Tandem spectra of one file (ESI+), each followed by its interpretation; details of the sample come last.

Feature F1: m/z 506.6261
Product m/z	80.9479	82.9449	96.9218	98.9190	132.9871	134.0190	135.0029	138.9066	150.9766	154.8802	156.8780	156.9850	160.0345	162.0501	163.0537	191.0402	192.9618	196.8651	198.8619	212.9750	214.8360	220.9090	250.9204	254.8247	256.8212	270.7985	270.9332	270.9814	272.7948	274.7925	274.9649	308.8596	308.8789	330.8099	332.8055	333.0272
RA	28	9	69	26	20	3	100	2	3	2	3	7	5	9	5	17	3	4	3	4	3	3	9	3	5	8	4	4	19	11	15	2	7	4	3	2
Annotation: Reads as inorganic or metal-containing ion.

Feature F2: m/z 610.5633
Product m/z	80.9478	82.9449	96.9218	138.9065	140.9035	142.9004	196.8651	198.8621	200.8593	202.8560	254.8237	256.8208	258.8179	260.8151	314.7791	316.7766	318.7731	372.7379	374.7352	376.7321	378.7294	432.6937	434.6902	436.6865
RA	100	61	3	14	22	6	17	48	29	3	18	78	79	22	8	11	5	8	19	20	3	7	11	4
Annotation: Reads as inorganic or metal-containing ion.

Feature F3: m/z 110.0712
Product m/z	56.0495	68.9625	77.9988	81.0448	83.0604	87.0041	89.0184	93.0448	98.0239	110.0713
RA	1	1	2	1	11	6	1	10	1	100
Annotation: Likely formula C5H7N3 ([M+H]+, ion C5H8N3+).
Possible structures for C5H7N3 [M+H]+ (probability): 2-(1H-imidazol-5-yl)ethenamine, NC=Cc1cnc[nH]1 (6%); 3,4-diaminopyridine, N=c1cc[nH]cc1N (4%); not listed (90%)
Peaks: 56.0495 C3H6N+ (C2H2N2 lost); 81.0448 C4H5N2+ (CH3N lost); 83.0604 C4H7N2+ (HCN lost); 93.0448 C5H5N2+ (NH3 lost); 110.0713 C5H8N3+ precursor
